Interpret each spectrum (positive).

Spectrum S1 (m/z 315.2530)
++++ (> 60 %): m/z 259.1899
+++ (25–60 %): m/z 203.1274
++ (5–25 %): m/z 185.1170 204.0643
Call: [M+H]+ of C18H34O4, probably Dibutyl sebacate, CCCCOC(=O)CCCCCCCCC(=O)OCCCC. Confidence 0.87. Eluted at 30.5 min.
Ranked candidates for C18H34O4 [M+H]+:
Dibutyl sebacate, CCCCOC(=O)CCCCCCCCC(=O)OCCCC: 0.87
none of these: 0.13
Assigned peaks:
m/z 259.1899 C14H27O4+ (*OC(=O)CCCCCCCCC(=O)OCCCC)
m/z 203.1274 C10H19O4+ loss of C8H16
m/z 185.1170 C10H17O3+ loss of C8H18O

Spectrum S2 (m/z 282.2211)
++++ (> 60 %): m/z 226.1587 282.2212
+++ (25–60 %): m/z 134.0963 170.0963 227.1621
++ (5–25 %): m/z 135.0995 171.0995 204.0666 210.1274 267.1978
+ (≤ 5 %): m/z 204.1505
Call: Likely formula C20H27N ([M+H]+, ion C20H28N+). A better scan would help confirm this. Confidence 0.89. Eluted at 30.7 min.
Assigned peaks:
m/z 282.2212 C20H28N+ precursor
m/z 226.1587 C16H20N+ loss of C4H8
m/z 210.1274 C15H16N+ loss of C5H12
m/z 170.0963 C12H12N+ loss of C8H16
m/z 134.0963 C9H12N+ loss of C11H16

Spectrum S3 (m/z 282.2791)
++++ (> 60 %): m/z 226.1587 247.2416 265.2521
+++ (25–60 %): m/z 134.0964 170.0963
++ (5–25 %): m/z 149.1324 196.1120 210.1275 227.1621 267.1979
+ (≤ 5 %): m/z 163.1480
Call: Ion formula C18H36NO+; adduct and structure open. Eluted at 30.7 min.

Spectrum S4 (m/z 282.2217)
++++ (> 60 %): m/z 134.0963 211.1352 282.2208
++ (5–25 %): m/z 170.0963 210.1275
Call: [M+H]+ of C20H27N; best candidate, uncertain: N-phenyl-4-(2,4,4-trimethylpentan-2-yl)aniline, CC(C)(C)CC(C)(C)c1ccc(Nc2ccccc2)cc1. Likely class: Benzene and substituted derivatives. Confidence 0.55. Eluted at 31.0 min.
Ranked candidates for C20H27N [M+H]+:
N-phenyl-4-(2,4,4-trimethylpentan-2-yl)aniline, CC(C)(C)CC(C)(C)c1ccc(Nc2ccccc2)cc1: 0.55
DBDPA, CC(C)(C)c1ccc(Nc2ccc(C(C)(C)C)cc2)cc1: 0.10
4-(2-methylheptan-2-yl)-N-phenylaniline, CCCCCC(C)(C)c1ccc(Nc2ccccc2)cc1: 0.06
none of these: 0.29
Assigned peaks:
m/z 282.2208 C20H28N+ precursor
m/z 211.1352 C15H17N+•
m/z 210.1275 C15H16N+ loss of C5H12
m/z 170.0963 C12H12N+ loss of C8H16
m/z 134.0963 C9H12N+ loss of C11H16

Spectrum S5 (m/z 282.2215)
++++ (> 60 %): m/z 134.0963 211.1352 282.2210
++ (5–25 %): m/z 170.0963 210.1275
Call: [M+H]+ of C20H27N; best candidate, uncertain: N-phenyl-4-(2,4,4-trimethylpentan-2-yl)aniline, CC(C)(C)CC(C)(C)c1ccc(Nc2ccccc2)cc1. Confidence 0.56. Eluted at 31.1 min.
Ranked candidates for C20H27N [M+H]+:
N-phenyl-4-(2,4,4-trimethylpentan-2-yl)aniline, CC(C)(C)CC(C)(C)c1ccc(Nc2ccccc2)cc1: 0.56
DBDPA, CC(C)(C)c1ccc(Nc2ccc(C(C)(C)C)cc2)cc1: 0.10
4-(2-methylheptan-2-yl)-N-phenylaniline, CCCCCC(C)(C)c1ccc(Nc2ccccc2)cc1: 0.06
none of these: 0.28
Assigned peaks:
m/z 282.2210 C20H28N+ precursor
m/z 211.1352 C15H17N+•
m/z 210.1275 C15H16N+ loss of C5H12
m/z 170.0963 C12H12N+ loss of C8H16
m/z 134.0963 C9H12N+ loss of C11H16

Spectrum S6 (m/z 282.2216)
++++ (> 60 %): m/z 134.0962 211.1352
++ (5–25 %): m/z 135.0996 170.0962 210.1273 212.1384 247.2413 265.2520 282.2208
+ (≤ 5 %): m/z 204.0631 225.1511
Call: [M+H]+ of C20H27N; best candidate, uncertain: N-phenyl-4-(2,4,4-trimethylpentan-2-yl)aniline, CC(C)(C)CC(C)(C)c1ccc(Nc2ccccc2)cc1. Likely class: Benzene and substituted derivatives. Confidence 0.54. Eluted at 31.3 min.
Ranked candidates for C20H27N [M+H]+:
N-phenyl-4-(2,4,4-trimethylpentan-2-yl)aniline, CC(C)(C)CC(C)(C)c1ccc(Nc2ccccc2)cc1: 0.54
DBDPA, CC(C)(C)c1ccc(Nc2ccc(C(C)(C)C)cc2)cc1: 0.10
4-(2-methylheptan-2-yl)-N-phenylaniline, CCCCCC(C)(C)c1ccc(Nc2ccccc2)cc1: 0.06
none of these: 0.30
Assigned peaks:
m/z 282.2208 C20H28N+ precursor
m/z 211.1352 C15H17N+•
m/z 210.1273 C15H16N+ loss of C5H12
m/z 170.0962 C12H12N+ loss of C8H16
m/z 134.0962 C9H12N+ loss of C11H16

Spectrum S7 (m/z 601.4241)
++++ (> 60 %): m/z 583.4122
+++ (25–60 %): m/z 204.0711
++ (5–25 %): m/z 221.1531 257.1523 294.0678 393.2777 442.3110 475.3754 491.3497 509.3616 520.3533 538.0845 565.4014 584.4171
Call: Best ion formula, uncertain: C40H57O4+. Eluted at 32.6 min.

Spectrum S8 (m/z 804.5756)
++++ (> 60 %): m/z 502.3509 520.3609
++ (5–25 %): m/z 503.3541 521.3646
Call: Ion formula C50H78NO7+; adduct and structure open. Eluted at 32.6 min.

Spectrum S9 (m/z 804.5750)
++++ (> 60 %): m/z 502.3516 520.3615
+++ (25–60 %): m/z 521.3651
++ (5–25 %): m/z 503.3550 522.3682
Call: Ion formula C50H78NO7+; adduct and structure open. Eluted at 32.7 min.

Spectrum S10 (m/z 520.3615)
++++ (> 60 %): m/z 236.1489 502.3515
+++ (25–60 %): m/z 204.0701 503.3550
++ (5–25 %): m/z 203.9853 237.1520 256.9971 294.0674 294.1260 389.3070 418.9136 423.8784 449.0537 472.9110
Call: Best ion formula, uncertain: C28H51NNaO6+. Confidence 0.57. Eluted at 32.7 min.
Assigned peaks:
m/z 502.3515 C28H49NNaO5+ loss of H2O
m/z 236.1489 C10H22NO5+

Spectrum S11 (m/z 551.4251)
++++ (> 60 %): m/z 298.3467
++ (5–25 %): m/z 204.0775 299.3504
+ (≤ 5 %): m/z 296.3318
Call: Ion formula C40H55O+; adduct and structure open. A better scan would help confirm this. Eluted at 35.9 min.

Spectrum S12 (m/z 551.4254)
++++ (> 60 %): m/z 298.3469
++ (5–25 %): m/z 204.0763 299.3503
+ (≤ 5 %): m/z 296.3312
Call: Ion formula C40H55O+; adduct and structure open. A better scan would help confirm this. Eluted at 36.0 min.

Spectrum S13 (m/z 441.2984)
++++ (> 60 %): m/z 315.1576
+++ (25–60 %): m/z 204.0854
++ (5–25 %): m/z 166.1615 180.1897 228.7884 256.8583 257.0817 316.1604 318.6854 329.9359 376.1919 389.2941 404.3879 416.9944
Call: Best ion formula, uncertain: C26H42NaO4+. A better scan would help confirm this. Confidence 0.64. Eluted at 37.3 min.
Ranked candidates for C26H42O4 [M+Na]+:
Diisononyl phthalate, CC(C)CCCCCCOC(=O)c1ccccc1C(=O)OCCCCCCC(C)C: 0.28
Bis(3,5,5-trimethylhexyl) phthalate, CC(CCOC(=O)c1ccccc1C(=O)OCCC(C)CC(C)(C)C)CC(C)(C)C: 0.05
Di(2,6-dimethyl-4-heptyl) phthalate, CC(C)CC(CC(C)C)OC(=O)c1ccccc1C(=O)OC(CC(C)C)CC(C)C: 0.03
bis(2,4-dimethylheptyl) benzene-1,2-dicarboxylate, CCCC(C)CC(C)COC(=O)c1ccccc1C(=O)OCC(C)CC(C)CCC: 0.03
Dinonyl phthalate, CCCCCCCCCOC(=O)c1ccccc1C(=O)OCCCCCCCCC: 0.03
none of these: 0.58
Assigned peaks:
m/z 315.1576 C17H24NaO4+ loss of C9H18

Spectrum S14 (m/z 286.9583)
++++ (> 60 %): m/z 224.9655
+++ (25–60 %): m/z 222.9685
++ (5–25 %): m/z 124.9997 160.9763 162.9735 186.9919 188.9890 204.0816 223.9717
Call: Best ion formula, uncertain: C6H13Cl3O4P+. The selected precursor is its M+2 isotope peak. Eluted at 38.1 min.

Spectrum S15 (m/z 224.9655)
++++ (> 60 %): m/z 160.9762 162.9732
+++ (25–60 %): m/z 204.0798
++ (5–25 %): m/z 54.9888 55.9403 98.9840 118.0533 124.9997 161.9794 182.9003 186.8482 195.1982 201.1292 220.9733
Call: Reads as inorganic or metal-containing ion. Confidence 0.80. Eluted at 38.1 min.

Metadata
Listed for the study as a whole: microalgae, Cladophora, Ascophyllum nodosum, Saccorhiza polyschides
Acquired on: LTQ Orbitrap
Preparation in this study: Cultures with HP-20 resin, cells and resin extracted with ethyl acetate, dissolved in methanol at 1 mg/mL; ACE C18 column, water/acetonitrile with 0.1% formic acid gradient, LTQ Orbitrap, positive ESI, data-dependent MS/MS.
Extract: ethyl acetate
Material: microalgal culture extract
Strain: CCAP 66-22A
Title: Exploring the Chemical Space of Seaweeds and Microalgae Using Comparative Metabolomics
